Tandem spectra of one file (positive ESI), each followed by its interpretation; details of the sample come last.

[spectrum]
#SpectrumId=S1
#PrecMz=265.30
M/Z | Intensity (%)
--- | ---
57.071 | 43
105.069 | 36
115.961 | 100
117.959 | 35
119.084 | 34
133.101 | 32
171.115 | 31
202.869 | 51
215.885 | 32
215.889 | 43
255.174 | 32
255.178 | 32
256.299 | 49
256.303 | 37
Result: Unknown. RT 1935 s.

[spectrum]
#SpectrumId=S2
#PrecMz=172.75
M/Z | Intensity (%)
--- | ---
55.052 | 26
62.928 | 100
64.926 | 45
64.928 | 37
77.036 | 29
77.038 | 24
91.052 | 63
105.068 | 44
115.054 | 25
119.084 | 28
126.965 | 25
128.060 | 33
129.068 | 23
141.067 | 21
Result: Not annotated. RT 1933 s.

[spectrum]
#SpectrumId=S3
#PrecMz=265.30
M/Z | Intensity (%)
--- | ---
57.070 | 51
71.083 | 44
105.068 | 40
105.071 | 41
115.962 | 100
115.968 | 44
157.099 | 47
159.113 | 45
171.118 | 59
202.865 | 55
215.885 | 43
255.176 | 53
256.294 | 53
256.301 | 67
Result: By mass alone: 57.070 C4H9+. RT 1932 s.

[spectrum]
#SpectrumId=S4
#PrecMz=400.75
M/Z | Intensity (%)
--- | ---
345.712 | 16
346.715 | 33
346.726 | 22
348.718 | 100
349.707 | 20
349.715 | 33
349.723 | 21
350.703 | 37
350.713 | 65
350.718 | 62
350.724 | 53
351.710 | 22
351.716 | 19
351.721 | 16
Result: Reads as inorganic or metal-containing ion. This scan alone may not settle the call. Estimated probability 0.78. RT 1937 s.

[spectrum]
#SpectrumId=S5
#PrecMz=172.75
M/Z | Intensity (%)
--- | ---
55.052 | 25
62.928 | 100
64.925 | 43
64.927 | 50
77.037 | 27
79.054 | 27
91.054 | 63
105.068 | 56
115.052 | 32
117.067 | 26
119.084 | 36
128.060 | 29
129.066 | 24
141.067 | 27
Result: Unknown. RT 1931 s.

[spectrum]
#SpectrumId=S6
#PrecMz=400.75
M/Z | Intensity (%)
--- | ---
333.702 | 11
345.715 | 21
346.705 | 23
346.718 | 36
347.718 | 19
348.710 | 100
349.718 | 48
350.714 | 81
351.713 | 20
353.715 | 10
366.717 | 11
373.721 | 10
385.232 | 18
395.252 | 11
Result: Reads as inorganic or metal-containing ion. This scan alone may not settle the call. Estimated probability 0.78. RT 1931 s.

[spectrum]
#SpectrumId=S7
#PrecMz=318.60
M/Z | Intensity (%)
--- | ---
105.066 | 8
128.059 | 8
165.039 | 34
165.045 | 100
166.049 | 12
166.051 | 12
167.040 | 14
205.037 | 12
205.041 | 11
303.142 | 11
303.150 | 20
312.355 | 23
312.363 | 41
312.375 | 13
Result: By mass alone: 105.066 C3H9N2O2+. RT 1936 s.

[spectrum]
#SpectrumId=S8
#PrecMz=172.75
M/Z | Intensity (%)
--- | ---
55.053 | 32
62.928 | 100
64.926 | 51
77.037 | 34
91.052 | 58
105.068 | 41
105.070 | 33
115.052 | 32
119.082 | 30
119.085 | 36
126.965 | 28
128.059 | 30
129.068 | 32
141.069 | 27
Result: Unassigned. RT 1937 s.

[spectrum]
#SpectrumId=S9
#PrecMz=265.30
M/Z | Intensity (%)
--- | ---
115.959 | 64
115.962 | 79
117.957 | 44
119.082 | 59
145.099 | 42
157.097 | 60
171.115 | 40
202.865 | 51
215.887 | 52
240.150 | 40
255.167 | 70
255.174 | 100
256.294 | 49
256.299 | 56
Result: No annotation. RT 1931 s.

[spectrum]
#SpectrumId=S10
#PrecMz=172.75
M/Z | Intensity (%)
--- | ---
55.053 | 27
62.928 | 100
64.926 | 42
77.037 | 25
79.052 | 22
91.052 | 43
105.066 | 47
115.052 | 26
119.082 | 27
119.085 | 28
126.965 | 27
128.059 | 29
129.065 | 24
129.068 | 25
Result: Not annotated. RT 1935 s.

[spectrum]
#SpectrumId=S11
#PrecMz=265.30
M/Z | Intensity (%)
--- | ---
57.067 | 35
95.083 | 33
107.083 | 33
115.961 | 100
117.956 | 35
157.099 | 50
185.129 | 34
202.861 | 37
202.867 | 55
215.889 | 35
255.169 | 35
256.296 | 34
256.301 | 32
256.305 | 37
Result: Not annotated. RT 1934 s.

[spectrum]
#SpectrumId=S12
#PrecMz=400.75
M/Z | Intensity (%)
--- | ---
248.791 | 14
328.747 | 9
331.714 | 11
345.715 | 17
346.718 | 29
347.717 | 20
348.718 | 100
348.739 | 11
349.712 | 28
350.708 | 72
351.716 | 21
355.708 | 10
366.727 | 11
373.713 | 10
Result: Reads as inorganic or metal-containing ion. This scan alone may not settle the call. Estimated probability 0.78. RT 1936 s.

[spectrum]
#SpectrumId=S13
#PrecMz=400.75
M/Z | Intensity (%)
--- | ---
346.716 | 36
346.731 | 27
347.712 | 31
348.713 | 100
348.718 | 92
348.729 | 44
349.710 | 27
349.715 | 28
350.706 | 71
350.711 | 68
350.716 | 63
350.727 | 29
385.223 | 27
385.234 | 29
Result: Reads as inorganic or metal-containing ion. This scan alone may not settle the call. Estimated probability 0.78. RT 1930 s.

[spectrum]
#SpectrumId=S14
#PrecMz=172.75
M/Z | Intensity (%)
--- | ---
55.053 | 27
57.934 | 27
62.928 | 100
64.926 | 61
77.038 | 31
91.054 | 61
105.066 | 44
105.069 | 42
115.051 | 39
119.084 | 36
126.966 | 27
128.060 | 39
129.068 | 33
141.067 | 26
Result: No annotation. RT 1935 s.

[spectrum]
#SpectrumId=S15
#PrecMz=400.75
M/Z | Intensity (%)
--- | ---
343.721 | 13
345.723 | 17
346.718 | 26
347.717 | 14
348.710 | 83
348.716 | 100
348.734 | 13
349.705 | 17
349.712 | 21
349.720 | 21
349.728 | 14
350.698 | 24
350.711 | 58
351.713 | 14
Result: Reads as inorganic or metal-containing ion. Estimated probability 0.80. RT 1934 s.

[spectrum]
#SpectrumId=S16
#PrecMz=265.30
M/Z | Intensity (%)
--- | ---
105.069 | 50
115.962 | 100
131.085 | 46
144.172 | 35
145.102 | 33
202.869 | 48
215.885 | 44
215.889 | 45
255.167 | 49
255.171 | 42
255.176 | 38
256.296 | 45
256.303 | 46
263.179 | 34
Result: Unknown. RT 1933 s.

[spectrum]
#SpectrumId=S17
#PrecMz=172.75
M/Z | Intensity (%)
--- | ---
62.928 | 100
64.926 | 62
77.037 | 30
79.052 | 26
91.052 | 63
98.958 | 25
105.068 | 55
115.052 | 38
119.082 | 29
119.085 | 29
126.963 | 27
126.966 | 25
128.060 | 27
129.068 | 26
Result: Not annotated. RT 1933 s.

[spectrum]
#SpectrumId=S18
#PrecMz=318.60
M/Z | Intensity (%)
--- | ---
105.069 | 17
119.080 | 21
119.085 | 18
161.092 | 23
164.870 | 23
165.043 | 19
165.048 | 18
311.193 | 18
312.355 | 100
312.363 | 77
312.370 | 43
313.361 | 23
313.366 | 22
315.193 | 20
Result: No annotation. RT 1933 s.

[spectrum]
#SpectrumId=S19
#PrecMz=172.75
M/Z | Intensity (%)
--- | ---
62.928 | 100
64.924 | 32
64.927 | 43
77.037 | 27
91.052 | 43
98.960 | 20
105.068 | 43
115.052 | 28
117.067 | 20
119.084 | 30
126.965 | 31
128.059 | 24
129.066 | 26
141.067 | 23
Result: No confident match or formula. RT 1934 s.

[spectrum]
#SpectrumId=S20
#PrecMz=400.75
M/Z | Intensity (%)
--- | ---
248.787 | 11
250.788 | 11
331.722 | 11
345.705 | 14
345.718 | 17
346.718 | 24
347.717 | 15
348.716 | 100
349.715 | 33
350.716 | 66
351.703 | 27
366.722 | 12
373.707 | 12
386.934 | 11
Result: Reads as inorganic or metal-containing ion. Estimated probability 0.80. RT 1932 s.

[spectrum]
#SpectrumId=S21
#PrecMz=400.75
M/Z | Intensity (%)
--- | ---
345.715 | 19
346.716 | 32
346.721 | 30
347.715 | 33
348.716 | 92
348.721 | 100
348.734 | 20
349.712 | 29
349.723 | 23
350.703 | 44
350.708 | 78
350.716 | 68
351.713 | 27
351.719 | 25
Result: Reads as inorganic or metal-containing ion. This scan alone may not settle the call. Estimated probability 0.78. RT 1936 s.

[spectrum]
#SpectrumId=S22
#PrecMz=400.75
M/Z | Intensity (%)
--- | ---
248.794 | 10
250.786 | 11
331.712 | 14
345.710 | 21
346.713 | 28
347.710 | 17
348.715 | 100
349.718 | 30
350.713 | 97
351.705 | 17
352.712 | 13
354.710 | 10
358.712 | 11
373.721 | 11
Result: Reads as inorganic or metal-containing ion. This scan alone may not settle the call. Estimated probability 0.78. RT 1934 s.

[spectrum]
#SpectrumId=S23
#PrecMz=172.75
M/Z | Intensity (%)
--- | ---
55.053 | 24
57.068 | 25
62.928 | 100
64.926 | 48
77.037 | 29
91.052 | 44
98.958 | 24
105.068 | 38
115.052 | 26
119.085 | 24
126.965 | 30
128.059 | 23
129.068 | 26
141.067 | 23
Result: No annotation. RT 1937 s.

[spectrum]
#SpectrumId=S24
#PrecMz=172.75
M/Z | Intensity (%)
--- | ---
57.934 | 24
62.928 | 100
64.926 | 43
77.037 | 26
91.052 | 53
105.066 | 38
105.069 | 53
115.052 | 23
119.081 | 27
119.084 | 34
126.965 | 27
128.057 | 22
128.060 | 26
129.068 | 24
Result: Unassigned. RT 1931 s.

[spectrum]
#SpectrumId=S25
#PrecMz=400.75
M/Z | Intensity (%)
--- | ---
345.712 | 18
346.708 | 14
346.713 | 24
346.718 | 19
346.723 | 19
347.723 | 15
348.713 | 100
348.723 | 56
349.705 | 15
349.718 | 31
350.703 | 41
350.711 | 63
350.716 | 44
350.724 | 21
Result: Reads as inorganic or metal-containing ion. Estimated probability 0.80. RT 1935 s.

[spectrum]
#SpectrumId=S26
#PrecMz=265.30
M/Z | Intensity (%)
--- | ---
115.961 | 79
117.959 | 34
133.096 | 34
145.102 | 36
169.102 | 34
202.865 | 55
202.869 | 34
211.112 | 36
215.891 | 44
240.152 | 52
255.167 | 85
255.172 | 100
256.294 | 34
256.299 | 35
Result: No annotation. RT 1930 s.

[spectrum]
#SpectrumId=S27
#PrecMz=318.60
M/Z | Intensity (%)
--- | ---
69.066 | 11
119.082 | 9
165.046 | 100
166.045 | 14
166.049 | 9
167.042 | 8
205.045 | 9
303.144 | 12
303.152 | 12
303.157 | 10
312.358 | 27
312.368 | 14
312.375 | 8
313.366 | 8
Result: Not annotated. RT 1937 s.

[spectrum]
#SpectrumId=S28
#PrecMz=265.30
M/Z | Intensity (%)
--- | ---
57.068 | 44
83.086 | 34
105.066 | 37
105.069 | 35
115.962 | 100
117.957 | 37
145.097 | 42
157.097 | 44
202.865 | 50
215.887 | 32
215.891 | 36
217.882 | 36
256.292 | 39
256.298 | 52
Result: Not annotated. RT 1937 s.

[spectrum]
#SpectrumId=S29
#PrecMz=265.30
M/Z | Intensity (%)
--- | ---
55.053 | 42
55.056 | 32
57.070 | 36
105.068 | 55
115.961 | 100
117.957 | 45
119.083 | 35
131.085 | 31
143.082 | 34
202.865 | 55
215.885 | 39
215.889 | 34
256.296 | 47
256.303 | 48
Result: By mass alone: 57.070 C4H9+. RT 1938 s.

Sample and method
Organism listed for the study: Water
Preparation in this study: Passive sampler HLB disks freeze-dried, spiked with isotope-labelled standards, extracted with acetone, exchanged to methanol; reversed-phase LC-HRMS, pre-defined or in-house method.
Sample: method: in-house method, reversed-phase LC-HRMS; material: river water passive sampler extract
